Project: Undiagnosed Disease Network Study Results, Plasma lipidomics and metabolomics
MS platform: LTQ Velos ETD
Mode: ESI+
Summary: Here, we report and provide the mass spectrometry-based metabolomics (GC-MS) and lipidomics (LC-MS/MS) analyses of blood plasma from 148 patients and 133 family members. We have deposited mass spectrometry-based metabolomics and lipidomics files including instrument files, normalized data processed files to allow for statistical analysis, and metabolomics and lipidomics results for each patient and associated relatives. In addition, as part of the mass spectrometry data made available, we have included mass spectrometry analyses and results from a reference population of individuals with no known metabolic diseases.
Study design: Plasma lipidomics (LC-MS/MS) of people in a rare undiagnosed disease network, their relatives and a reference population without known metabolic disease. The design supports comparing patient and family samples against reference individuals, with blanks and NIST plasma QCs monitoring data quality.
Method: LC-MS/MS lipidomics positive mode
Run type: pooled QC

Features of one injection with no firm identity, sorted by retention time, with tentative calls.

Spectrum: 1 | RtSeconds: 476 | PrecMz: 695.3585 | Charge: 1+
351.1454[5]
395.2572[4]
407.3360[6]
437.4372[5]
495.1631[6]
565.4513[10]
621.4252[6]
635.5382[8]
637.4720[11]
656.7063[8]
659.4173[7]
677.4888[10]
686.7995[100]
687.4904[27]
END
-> Tentative composition C35H57N2O8P2+. This ion alone may not settle the call. Much of the strong signal is not assigned to this ion.

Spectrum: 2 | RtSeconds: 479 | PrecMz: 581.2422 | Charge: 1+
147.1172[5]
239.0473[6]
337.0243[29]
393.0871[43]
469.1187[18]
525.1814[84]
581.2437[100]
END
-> Candidate ion formulas, none certain: C29H43O8P2+ (score 0.17, explains 97%); C23H42NaO15+ (score 0.11, explains 97%). Mass differences fit C4H8 to 525.1814. By mass alone: 147.1172 C11H15+.

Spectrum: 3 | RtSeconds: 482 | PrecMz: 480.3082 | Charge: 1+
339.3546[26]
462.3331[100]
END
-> Tentative composition C23H47NO7P+. A better scan would help confirm this. Much of the strong signal is not assigned to this ion.
